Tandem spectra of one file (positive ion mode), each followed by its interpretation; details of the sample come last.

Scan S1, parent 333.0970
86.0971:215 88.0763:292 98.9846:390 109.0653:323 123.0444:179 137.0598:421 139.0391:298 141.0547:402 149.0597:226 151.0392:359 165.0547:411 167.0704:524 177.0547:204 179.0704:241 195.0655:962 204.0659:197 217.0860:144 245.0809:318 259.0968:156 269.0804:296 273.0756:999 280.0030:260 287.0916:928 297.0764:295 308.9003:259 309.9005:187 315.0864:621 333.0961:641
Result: Losses from the precursor: H2O to 315.0864, 2 H2O to 297.0764, CH2O2 to 287.0916, C2H4O2 to 273.0756. Fragments with one fitting formula: 141.0547 C7H9O3+, 139.0391 C7H7O3+, 123.0444 C7H7O2+, 109.0653 C7H9O+, 88.0763 C4H10NO+, 86.0971 C5H12N+. Often a marker: 86.0971 (leucine or isoleucine immonium); isomers are possible. It comes off at 24.2 min.

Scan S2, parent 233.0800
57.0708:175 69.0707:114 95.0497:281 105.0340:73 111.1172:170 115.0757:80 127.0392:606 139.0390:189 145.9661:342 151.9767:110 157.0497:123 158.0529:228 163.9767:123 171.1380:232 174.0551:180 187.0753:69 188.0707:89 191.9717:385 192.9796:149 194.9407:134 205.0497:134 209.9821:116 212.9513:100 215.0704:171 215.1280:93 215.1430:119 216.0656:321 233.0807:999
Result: The ion is C13H13O4+. It comes off at 23.0 min.

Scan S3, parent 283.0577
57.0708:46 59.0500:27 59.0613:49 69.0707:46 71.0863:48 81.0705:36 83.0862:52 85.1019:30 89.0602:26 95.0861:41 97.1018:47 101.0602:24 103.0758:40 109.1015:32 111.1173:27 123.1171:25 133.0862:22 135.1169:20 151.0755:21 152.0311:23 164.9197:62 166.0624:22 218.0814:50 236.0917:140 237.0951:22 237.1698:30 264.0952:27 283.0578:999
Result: Fragments with one fitting formula: 133.0862 C6H13O3+, 103.0758 C5H11O2+, 101.0602 C5H9O2+, 97.1018 C7H13+, 95.0861 C7H11+, 89.0602 C4H9O2+, 85.1019 C6H13+, 83.0862 C6H11+, 81.0705 C6H9+, 71.0863 C5H11+. Often a marker: 133.0862 (polyethylene glycol unit), 89.0602 (polyethylene glycol unit); isomers are possible. It comes off at 23.8 min.

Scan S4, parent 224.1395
149.0234:376 150.0267:53 177.0547:194 178.0580:39 182.0813:28 200.9724:24 207.1127:999[C11H15N2O2+] 208.1163:48 224.1393:66[precursor]
Result: Ion formula probably C11H18N3O2+. The call may need more than this one scan. It comes off at 23.5 min.

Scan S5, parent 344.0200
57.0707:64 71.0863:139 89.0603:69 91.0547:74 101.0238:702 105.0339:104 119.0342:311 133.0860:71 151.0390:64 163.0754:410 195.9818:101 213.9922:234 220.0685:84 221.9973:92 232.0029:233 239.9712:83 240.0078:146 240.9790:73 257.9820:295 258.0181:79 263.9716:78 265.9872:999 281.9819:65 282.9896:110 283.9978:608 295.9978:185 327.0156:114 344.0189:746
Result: Fragments with one fitting formula: 133.0860 C6H13O3+, 119.0342 C4H7O4+, 101.0238 C4H5O3+, 91.0547 C7H7+, 89.0603 C4H9O2+, 71.0863 C5H11+. It comes off at 23.7 min.

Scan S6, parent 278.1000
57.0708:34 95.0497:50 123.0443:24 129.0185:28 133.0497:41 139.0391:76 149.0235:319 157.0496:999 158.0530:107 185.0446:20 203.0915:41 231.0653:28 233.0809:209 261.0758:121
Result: Fragments with one fitting formula: 139.0391 C7H7O3+, 95.0497 C6H7O+. Candidate ion formulas, none certain: C12H17NNaO5+, score 0.17. It comes off at 24.0 min.

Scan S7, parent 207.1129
57.0707:20[C4H9+] 59.0500:20[C3H7O+] 73.0655:80[C4H9O+] 89.0603:19 95.0860:10[C7H11+] 109.1016:10[C8H13+] 114.0553:31[C5H8NO2+] 118.0655:209[C8H8N+] 119.0688:24 123.0807:11[C8H11O+] 131.1067:13 143.9967:12 144.0444:35[C9H6NO+] 147.1169:11 148.0758:23[C9H10NO+] 149.0234:78 150.0268:171 151.0282:14 160.0758:29[C10H10NO+] 161.0598:12[C10H9O2+] 165.0549:12 165.1024:78[C9H13N2O+] 179.0704:16 179.1180:137[C10H15N2O+] 188.0708:37 189.0547:15 189.1638:38 207.1128:999[precursor]
Result: Ion formula probably C11H15N2O2+. It comes off at 24.2 min.

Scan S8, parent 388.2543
71.0863:36 89.0603:950[C4H9O2+ (piece *CCOCCO)] 107.0707:37 111.0444:48[C6H7O2+] 129.0549:149[C6H9O3+] 133.0861:999[C6H13O3+ (piece *CCOCCOCCO)] 147.0652:225[C6H11O4+] 167.0554:37 177.1123:369[C8H17O4+ (piece *CCOCCOCCOCCO)] 221.1382:39 223.0633:60 239.1489:41[C10H23O6+ (piece *OCCOCCOCCOCCOCCO)] 283.1753:45[C12H27O7+ (piece *OCCOCCOCCOCCOCCOCCO)] 299.0618:32 327.2018:55[C14H31O8+ (piece *OCCOCCOCCOCCOCCOCCOCCO)] 355.0699:34 371.2276:300[C16H35O9+]
Result: Likely Octaethylene glycol, OCCOCCOCCOCCOCCOCCOCCOCCO (C16H34O9, [M+NH4]+). Likely class: Organooxygen compounds. It comes off at 22.6 min.
Candidates for C16H34O9 [M+NH4]+, with the chance of each: Octaethylene glycol, OCCOCCOCCOCCOCCOCCOCCOCCO: 0.88; something else: 0.12

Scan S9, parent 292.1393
71.0863:287[C5H11+] 85.1018:199[C6H13+] 89.0604:599[C4H9O2+] 95.0862:216[C7H11+] 101.0602:500[C5H9O2+] 107.0708:414[C4H11O3+] 120.0573:303[C8H8O+•] 125.0236:454[C6H5O3+] 127.0392:188[C6H7O3+] 133.0862:141[C6H13O3+] 139.0389:180[C7H7O3+] 149.0231:126[C8H5O3+] 151.0965:237[C6H15O4+] 152.0468:270[C8H8O3+•] 153.0183:487[C7H5O4+] 153.0545:74[C8H9O3+] 163.0756:144[C10H11O2+] 171.0289:293 178.0989:163[C11H14O2+•] 185.1538:72[C11H21O2+] 204.0658:159[C11H10NO3+] 218.0810:206 219.0654:999 229.0709:151[C10H13O6+] 246.0760:314 247.0602:274 251.0468:208 251.1641:327
Result: Ion formula probably C12H22NO7+. It comes off at 22.4 min.

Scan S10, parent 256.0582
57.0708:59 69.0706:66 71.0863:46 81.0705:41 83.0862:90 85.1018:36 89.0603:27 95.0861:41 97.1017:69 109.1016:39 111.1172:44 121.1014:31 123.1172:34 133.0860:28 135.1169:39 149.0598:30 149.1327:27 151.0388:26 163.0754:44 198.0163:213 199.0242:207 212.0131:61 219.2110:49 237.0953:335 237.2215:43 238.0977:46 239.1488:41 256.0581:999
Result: Fragments with one fitting formula: 133.0860 C6H13O3+, 89.0603 C4H9O2+, 81.0705 C6H9+, 71.0863 C5H11+, 69.0706 C5H9+. It comes off at 23.8 min.

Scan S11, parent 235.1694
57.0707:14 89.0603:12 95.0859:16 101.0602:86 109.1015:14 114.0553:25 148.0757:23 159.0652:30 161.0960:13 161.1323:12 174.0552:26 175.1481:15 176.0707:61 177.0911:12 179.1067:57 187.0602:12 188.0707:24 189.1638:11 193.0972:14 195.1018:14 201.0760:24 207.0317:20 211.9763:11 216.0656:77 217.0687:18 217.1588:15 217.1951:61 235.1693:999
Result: The ion is C15H23O2+. This scan alone may not settle the call. It comes off at 22.9 min.

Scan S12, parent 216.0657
69.0343:35 69.0706:36 71.0499:47 86.0607:59 95.0860:53 99.0445:93 101.0602:27 104.0710:42 109.1015:95 111.0444:49[C6H7O2+] 111.1172:29 113.0600:67 123.0079:29 127.0391:999[C6H7O3+] 127.1119:479 128.0425:91 128.1152:66 129.0548:50 145.0495:36 146.0601:80[C9H8NO+] 147.0653:30 155.0339:41 170.0599:34 174.0550:69[C10H8NO2+] 188.0706:313[C11H10NO2+] 201.0395:40 206.0447:34 216.0655:743[precursor]
Result: Ion C12H10NO3+, likely [M+H]+ of C12H9NO3; structure open. It comes off at 23.8 min.

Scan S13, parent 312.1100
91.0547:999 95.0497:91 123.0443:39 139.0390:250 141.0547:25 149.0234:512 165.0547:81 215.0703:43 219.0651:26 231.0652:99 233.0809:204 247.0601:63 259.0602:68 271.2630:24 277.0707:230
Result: Fragments with one fitting formula: 149.0234 C8H5O3+, 139.0390 C7H7O3+, 95.0497 C6H7O+, 91.0547 C7H7+. Often a marker: 149.0234 (phthalate), 91.0547 (benzyl or tropylium); isomers are possible. It comes off at 24.2 min.

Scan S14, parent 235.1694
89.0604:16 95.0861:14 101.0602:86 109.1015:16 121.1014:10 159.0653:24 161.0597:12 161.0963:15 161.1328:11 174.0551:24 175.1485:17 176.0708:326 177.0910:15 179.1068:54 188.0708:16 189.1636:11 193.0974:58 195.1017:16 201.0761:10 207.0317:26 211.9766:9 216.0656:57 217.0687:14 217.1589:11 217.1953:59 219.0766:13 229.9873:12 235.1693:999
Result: Ion C15H23O2+, likely [M+H]+ of C15H22O2; structure open. It comes off at 22.1 min.

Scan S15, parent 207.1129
57.0707:28[C4H9+] 58.0741:18 59.0500:22[C3H7O+] 73.0655:126[C4H9O+] 89.0603:40 95.0861:17[C7H11+] 109.1016:19[C8H13+] 114.0554:18[C5H8NO2+] 118.0655:192[C8H8N+] 119.0687:24 123.0808:17[C8H11O+] 131.1069:17 133.1013:15[C10H13+] 144.0445:37[C9H6NO+] 147.1169:16 149.0234:129 150.0267:271 151.0273:28 160.0757:34[C10H10NO+] 161.0599:15[C10H9O2+] 165.0547:24 165.1023:57[C9H13N2O+] 179.0705:21 179.1180:245[C10H15N2O+] 188.0708:39 189.0547:32 189.1639:55 207.1128:999[precursor]
Result: Ion formula probably C11H15N2O2+. It comes off at 23.1 min.

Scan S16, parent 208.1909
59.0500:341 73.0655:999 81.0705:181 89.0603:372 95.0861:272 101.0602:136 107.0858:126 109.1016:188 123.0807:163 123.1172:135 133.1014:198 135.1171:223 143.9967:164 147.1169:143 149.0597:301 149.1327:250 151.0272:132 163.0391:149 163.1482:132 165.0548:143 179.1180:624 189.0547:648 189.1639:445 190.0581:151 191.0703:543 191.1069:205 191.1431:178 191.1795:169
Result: Ion formula probably C10H26NO3+. The call may need more than this one scan. It comes off at 22.1 min.

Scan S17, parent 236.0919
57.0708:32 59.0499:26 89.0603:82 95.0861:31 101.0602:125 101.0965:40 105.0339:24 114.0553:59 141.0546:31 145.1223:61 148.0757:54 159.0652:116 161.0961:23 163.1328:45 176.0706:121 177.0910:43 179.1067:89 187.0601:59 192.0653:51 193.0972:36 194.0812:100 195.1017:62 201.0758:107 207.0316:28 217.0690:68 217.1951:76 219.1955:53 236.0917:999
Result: Losses from the precursor: C2H2O to 194.0812, C2H4O2 to 176.0706. Fragments with one fitting formula: 114.0553 C5H8NO2+, 101.0602 C5H9O2+, 95.0861 C7H11+, 89.0603 C4H9O2+. Often a marker: 89.0603 (polyethylene glycol unit); isomers are possible. It comes off at 23.5 min.

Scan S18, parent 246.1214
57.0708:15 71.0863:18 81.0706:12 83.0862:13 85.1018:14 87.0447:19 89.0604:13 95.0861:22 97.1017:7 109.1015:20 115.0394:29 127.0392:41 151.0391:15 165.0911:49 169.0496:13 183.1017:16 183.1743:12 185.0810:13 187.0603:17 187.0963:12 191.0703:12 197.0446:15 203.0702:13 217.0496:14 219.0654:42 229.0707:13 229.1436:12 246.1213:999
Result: Fragments with one fitting formula: 109.1015 C8H13+, 97.1017 C7H13+, 95.0861 C7H11+, 89.0604 C4H9O2+, 87.0447 C4H7O2+, 85.1018 C6H13+, 83.0862 C6H11+, 81.0706 C6H9+, 71.0863 C5H11+. Often a marker: 89.0604 (polyethylene glycol unit); isomers are possible. It comes off at 23.5 min.

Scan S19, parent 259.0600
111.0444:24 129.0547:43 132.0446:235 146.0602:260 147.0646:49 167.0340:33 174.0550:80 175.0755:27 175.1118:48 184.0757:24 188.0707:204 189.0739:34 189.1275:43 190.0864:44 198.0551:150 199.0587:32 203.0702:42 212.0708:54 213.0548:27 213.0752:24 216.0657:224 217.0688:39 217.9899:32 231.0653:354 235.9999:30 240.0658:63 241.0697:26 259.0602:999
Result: Likely calcium adduct ion: CaC8H15N2O5+. It comes off at 24.0 min.

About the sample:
Organism or sample type: Aspergillus nidulans
Mass spectrometer: Q Exactive
Preparation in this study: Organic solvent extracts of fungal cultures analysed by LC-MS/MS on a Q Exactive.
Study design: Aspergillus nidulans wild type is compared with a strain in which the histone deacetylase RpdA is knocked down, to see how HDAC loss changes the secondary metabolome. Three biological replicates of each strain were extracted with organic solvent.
Sample metadata: strain: FGSC A4; extract: organic solvent extract; genotype: rpdA knockdown
Data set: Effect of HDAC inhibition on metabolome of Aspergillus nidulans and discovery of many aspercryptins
